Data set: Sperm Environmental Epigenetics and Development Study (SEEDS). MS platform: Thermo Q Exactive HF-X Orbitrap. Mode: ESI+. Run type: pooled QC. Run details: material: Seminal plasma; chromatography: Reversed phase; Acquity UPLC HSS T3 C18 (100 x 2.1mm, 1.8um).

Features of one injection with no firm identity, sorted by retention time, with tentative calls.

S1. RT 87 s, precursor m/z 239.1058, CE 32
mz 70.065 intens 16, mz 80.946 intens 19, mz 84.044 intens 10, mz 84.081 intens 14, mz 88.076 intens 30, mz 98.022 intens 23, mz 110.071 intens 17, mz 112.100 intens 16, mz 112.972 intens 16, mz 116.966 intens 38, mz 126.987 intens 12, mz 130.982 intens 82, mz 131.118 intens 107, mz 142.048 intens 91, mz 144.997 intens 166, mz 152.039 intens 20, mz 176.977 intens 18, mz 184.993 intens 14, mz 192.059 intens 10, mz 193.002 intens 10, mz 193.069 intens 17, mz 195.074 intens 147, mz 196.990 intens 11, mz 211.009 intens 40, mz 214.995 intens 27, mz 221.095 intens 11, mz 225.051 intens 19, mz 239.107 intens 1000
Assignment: Composition C8H19N2O4S+; not identified further. The spectrum may be mixed.

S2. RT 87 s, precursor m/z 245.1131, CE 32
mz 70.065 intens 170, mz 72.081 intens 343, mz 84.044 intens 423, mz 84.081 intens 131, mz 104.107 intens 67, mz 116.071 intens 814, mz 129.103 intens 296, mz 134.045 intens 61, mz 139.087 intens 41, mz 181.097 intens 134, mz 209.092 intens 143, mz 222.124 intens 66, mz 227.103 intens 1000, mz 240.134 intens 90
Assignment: Tentatively Glu-Pro, NC(CCC(=O)O)C(=O)N1CCCC1C(=O)O or a related isomer (C10H16N2O5, [M+H]+). Confidence 0.65. The spectrum may be mixed.
Peak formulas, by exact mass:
  227.103 C10H15N2O4+ (H2O lost)
  209.092 C10H13N2O3+ (2 H2O lost)
  181.097 C9H13N2O2+ (CH2O2 + H2O lost)
  139.087 C7H11N2O+
  134.045 C4H8NO4+
  129.103 C6H13N2O+
  116.071 C5H10NO2+
  104.107 C5H14NO+
  84.081 C5H10N+
  84.044 C4H6NO+
  72.081 C4H10N+
  70.065 C4H8N+
Chance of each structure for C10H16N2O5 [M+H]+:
  Glu-Pro, NC(CCC(=O)O)C(=O)N1CCCC1C(=O)O, p=65%
  not listed, p=35%

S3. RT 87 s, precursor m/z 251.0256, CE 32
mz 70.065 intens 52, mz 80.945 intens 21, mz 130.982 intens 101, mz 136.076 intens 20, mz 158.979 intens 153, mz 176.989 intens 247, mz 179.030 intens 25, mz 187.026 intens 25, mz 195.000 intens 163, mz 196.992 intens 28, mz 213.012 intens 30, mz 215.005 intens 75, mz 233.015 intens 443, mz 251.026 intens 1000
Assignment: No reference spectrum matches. No formula scored well. Neutral losses: H2O to 233.015. The spectrum may be mixed.

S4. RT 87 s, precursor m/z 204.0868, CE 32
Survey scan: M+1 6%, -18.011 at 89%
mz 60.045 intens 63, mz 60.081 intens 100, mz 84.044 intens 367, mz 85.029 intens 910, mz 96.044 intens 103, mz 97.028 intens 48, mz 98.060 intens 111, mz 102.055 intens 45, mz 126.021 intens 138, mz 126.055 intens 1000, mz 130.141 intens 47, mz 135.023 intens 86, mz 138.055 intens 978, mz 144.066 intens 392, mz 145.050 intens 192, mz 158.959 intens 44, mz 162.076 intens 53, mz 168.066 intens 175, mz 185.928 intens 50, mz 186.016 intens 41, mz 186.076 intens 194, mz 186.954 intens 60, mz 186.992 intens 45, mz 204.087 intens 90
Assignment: [M+H-H2O]+ of C8H15NO6; best candidate, uncertain: N-acetylglucosamine, CC(=O)NC1C(O)OC(CO)C(O)C1O. Likely class: Organooxygen compounds. Confidence 0.56.
Peak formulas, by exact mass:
  204.087 precursor
  186.076 C8H12NO4+ (H2O lost)
  168.066 C8H10NO3+ (2 H2O lost)
  162.076 C6H12NO4+ (C2H2O lost)
  145.050 C6H9O4+ (C2H5NO lost)
  144.066 C6H10NO3+ (C2H4O2 lost)
  138.055 C7H8NO2+ (CH6O3 lost)
  126.055 C6H8NO2+ (C2H6O3 lost)
  102.055 C4H8NO2+
  98.060 C5H8NO+
  97.028 C5H5O2+
  96.044 C5H6NO+
  85.029 C4H5O2+
  84.044 C4H6NO+
  60.081 C3H10N+
  60.045 C2H6NO+
Chance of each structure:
  N-acetylglucosamine, CC(=O)NC1C(O)OC(CO)C(O)C1O as [M+H-H2O]+, p=56%
  N-Acetyl-glucopyranosylamine, CC(=O)NC1OC(CO)C(O)C(O)C1O as [M+H-H2O]+, p=9%
  CC1=NC2C(O1)OC(CO)C(O)C2O as [M+H]+, p=3%
  not listed, p=32%

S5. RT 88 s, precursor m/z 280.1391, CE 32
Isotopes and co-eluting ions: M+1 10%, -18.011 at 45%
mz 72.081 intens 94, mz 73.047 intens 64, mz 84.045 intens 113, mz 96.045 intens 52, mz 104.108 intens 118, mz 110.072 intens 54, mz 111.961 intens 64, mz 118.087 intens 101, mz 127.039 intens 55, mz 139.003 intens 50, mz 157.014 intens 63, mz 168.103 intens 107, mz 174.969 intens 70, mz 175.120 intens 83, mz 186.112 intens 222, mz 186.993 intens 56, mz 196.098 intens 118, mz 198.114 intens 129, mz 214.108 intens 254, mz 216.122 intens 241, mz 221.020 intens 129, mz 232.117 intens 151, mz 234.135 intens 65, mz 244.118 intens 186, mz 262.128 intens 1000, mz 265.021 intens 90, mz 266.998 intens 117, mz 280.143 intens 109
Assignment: Tentatively CC(C)C(NC(C=O)C(O)C(O)C(O)CO)C(=O)O or a related isomer (C11H21NO7, [M+H]+). Likely class: Carboxylic acids and derivatives. Confidence 0.66.
Peak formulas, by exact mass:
  262.128 C11H20NO6+ (H2O lost)
  244.118 C11H18NO5+ (2 H2O lost)
  234.135 C10H20NO5+ (CH2O2 lost)
  216.122 C10H18NO4+ (CH2O2 + H2O lost)
  214.108 C10H16NO4+ (CH6O3 lost)
  186.112 C9H16NO3+ (C2H6O4 lost)
  127.039 C6H7O3+
  118.087 C5H12NO2+
  104.108 C5H14NO+
  96.045 C5H6NO+
  84.045 C4H6NO+
  72.081 C4H10N+
Chance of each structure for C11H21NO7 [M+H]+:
  CC(C)C(NC(C=O)C(O)C(O)C(O)CO)C(=O)O, p=19%
  CC(C)C(NCC(=O)C(O)C(O)C(O)CO)C(=O)O, p=5%
  N-(1-Deoxy-1-fructosyl)valine, CC(C)C(NCC1(O)OC(CO)C(O)C1O)C(=O)O, p=3%
  not listed, p=73%

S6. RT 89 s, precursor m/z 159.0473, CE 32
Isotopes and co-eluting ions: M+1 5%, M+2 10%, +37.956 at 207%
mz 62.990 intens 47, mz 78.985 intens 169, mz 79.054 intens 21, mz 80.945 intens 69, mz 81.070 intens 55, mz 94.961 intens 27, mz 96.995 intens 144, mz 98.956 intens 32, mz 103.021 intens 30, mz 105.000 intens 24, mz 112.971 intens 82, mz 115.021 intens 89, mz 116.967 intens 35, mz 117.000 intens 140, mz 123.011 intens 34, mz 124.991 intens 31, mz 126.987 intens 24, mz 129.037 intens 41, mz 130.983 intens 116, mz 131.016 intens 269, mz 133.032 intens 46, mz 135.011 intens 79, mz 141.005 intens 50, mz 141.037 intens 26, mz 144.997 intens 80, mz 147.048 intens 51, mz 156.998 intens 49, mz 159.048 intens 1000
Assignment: Ion formula probably C7H11O2S+. This ion alone may not settle the call. Confidence 0.82.
Peak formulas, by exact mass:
  159.048 precursor
  141.037 C7H9OS+ (H2O lost)
  133.032 C5H9O2S+ (C2H2 lost)
  131.016 C5H7O2S+ (C2H4 lost)
  129.037 C6H9OS+ (CH2O lost)
  117.000 C4H5O2S+ (C3H6 lost)
  115.021 C5H7OS+ (C2H4O lost)
  105.000 C3H5O2S+ (C4H6 lost)
  103.021 C4H7OS+ (C3H4O lost)
  81.070 C6H9+ (CH2O2S lost)
  79.054 C6H7+ (CH4O2S lost)
  78.985 CH3O2S+ (C6H8 lost)
  62.990 CH3OS+ (C6H8O lost)

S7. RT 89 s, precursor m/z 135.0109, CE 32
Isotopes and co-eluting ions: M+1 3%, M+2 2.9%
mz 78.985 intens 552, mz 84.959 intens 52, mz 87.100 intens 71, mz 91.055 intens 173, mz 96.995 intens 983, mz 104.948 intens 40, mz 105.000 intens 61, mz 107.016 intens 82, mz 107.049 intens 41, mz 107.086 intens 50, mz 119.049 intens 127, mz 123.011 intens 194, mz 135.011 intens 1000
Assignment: Ion formula probably C4H7O3S+. Possibly formed in the source. Confidence 0.81.
Peak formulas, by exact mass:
  135.011 precursor
  107.016 C3H7O2S+ (CO lost)
  105.000 C3H5O2S+ (CH2O lost)
  96.995 CH5O3S+ (C3H2 lost)
  78.985 CH3O2S+ (C3H4O lost)

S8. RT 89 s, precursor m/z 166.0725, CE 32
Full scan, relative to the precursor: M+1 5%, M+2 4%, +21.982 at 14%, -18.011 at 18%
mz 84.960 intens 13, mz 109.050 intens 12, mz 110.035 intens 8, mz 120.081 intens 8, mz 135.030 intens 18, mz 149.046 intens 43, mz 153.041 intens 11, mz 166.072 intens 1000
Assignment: Tentatively 1-Methylguanine, Cn1c(N)nc2nc[nH]c2c1=O or a related isomer (C6H7N5O, [M+H]+). Likely class: Imidazopyrimidines. Confidence 0.61.
Peak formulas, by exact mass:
  166.072 precursor
  149.046 C6H5N4O+ (NH3 lost)
  135.030 C5H3N4O+ (CH5N lost)
  110.035 C4H4N3O+ (C2H4N2 lost)
  109.050 C4H5N4+ (C2H3NO lost)
Chance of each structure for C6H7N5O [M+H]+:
  1-Methylguanine, Cn1c(N)nc2nc[nH]c2c1=O, p=13%
  O6-MeG, COc1nc(N)nc2nc[nH]c12, p=12%
  Cn1c(=O)[nH]c2[nH]cnc2c1=N, p=12%
  not listed, p=63%

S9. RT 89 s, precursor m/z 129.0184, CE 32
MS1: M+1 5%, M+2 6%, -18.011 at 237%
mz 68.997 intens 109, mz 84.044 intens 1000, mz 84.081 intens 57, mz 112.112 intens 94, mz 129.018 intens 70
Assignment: Composition C5H5O4+; not identified further. This ion alone may not settle the call. Some main peaks are unassigned, so the spectrum may be mixed.

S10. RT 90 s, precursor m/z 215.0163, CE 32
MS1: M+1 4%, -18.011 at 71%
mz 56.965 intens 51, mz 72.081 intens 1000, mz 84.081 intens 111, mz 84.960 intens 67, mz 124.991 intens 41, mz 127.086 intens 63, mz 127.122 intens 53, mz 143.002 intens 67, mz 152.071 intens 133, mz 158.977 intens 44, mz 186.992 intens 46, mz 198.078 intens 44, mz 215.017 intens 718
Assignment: Likely inorganic or metal-containing ion. A better scan would help confirm this. Confidence 0.78.

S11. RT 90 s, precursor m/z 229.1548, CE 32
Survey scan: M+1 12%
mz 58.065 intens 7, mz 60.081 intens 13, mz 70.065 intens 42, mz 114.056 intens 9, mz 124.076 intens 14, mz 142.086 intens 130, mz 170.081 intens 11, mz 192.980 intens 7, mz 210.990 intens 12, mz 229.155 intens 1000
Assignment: [M]+ of C11H21N2O3, probably Tmap, CC(C(=O)N1CCCC1C(=O)[O-])[N+](C)(C)C. Likely class: Carboxylic acids and derivatives. Confidence 0.70.
Peak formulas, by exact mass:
  229.155 precursor
  170.081 C8H12NO3+ (C3H9N lost)
  142.086 C7H12NO2+ (C4H9NO lost)
  124.076 C7H10NO+
  114.056 C5H8NO2+
  70.065 C4H8N+ pyrrolinium (proline/pyrrolidine immonium)
  60.081 C3H10N+ protonated trimethylamine
  58.065 C3H8N+
Chance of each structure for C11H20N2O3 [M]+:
  Tmap, CC(C(=O)N1CCCC1C(=O)[O-])[N+](C)(C)C, p=70%
  not listed, p=30%

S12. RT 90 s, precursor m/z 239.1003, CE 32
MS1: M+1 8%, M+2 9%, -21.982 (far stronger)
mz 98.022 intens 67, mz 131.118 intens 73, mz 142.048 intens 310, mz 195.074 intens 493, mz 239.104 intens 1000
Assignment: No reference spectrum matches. Candidate ion formulas, none certain: C9H16N2NaO4+, score 0.45. Fragments with one fitting formula: 131.118 C6H15N2O+.

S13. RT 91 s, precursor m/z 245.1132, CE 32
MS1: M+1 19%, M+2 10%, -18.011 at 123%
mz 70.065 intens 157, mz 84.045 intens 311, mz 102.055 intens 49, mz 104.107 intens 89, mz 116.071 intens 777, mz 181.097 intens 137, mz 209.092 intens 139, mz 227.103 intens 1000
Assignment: Tentatively Glu-Pro, NC(CCC(=O)O)C(=O)N1CCCC1C(=O)O or a related isomer (C10H16N2O5, [M+H]+). Likely class: Carboxylic acids and derivatives. Confidence 0.69.
Peak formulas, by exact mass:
  227.103 C10H15N2O4+ (H2O lost)
  209.092 C10H13N2O3+ (2 H2O lost)
  181.097 C9H13N2O2+ (CH2O2 + H2O lost)
  116.071 C5H10NO2+
  104.107 C5H14NO+
  102.055 C4H8NO2+
  84.045 C4H6NO+
  70.065 C4H8N+
Chance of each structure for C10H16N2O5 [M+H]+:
  Glu-Pro, NC(CCC(=O)O)C(=O)N1CCCC1C(=O)O, p=69%
  not listed, p=31%

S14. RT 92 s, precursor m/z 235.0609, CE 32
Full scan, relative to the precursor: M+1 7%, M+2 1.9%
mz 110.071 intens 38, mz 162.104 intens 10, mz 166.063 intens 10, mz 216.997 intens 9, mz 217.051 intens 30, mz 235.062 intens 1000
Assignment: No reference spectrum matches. No formula scored well. Neutral losses: H2O to 217.051. Fragments with one fitting formula: 110.071 C5H8N3+.

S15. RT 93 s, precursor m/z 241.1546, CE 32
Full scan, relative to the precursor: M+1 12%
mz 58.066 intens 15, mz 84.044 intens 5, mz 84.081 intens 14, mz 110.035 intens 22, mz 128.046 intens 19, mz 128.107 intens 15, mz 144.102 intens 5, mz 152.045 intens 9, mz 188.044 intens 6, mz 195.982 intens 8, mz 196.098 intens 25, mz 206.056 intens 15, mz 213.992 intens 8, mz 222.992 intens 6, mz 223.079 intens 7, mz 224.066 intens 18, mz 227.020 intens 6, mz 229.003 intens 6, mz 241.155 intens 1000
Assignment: Ion formula probably C12H21N2O3+. A better scan would help confirm this.

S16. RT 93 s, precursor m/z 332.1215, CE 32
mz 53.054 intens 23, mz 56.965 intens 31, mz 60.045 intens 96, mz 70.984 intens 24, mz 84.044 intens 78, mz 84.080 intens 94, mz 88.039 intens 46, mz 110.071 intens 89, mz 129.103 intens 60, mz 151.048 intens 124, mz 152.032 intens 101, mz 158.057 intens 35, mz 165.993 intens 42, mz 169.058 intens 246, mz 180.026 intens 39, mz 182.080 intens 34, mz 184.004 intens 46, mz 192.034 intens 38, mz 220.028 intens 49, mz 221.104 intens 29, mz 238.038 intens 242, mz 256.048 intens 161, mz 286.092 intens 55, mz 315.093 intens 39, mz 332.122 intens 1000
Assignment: Tentatively tyrosylglutamine, NC(=O)CCC(NC(=O)C(N)Cc1ccc(O)cc1)C(=O)O or a related isomer (C14H19N3O5, [M+Na]+). Likely class: Carboxylic acids and derivatives. Confidence 0.66.
Peak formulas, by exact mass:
  332.122 precursor
  286.092 C13H15N2NaO4+•
  221.104 C13H14N2Na+
  182.080 C7H13NNaO3+
  180.026 C6H7NNaO4+
  169.058 C5H10N2NaO3+
  152.032 C5H7NNaO3+
  151.048 C5H8N2NaO2+
  129.103 C6H13N2O+
  110.071 C5H8N3+
  88.039 C3H6NO2+
  84.080 C5H10N+
  84.044 C4H6NO+
  60.045 C2H6NO+
Chance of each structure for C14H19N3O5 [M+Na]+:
  tyrosylglutamine, NC(=O)CCC(NC(=O)C(N)Cc1ccc(O)cc1)C(=O)O, p=66%
  not listed, p=34%

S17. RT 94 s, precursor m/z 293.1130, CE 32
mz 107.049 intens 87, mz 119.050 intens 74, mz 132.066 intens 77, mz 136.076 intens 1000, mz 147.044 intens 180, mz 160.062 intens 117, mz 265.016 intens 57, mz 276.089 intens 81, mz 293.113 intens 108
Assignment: C14H17N2O5+; most likely C14H16N2O5 as [M+H]+. No structure assigned. Likely class: Carboxylic acids and derivatives. Confidence 0.74.
Peak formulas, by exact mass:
  293.113 precursor
  147.044 C9H7O2+
  136.076 C8H10NO+
  132.066 C5H10NO3+
  119.050 C8H7O+
  107.049 C7H7O+
Chance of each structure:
  NC(Cc1ccc(O)cc1)C(=O)N1C(=O)CCC1C(=O)O as [M+H]+ (in silico), p=14%
  tyrosylglutamic acid, NC(Cc1ccc(O)cc1)C(=O)NC(CCC(=O)O)C(=O)O as [M+H-H2O]+, p=12%
  not listed, p=74%

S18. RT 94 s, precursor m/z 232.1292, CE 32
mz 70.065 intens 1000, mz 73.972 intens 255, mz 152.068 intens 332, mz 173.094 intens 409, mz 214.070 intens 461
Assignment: Composition C9H18N3O4+; not identified further. A better scan would help confirm this.

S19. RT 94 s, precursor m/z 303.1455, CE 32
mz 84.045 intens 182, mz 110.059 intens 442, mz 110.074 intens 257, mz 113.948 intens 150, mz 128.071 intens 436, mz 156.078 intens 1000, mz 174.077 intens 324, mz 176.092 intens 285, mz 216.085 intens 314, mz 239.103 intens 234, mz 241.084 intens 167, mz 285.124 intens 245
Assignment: Tentatively Phe-his, NC(Cc1ccccc1)C(=O)NC(Cc1cnc[nH]1)C(=O)O or a related isomer (C15H18N4O3, [M+H]+). A better scan would help confirm this. Confidence 0.50.
Peak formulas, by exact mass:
  156.078 C6H10N3O2+
  128.071 C6H10NO2+
  110.059 C4H6N4+•
  84.045 C4H6NO+
Chance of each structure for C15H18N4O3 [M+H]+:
  Phe-his, NC(Cc1ccccc1)C(=O)NC(Cc1cnc[nH]1)C(=O)O, p=50%
  not listed, p=50%
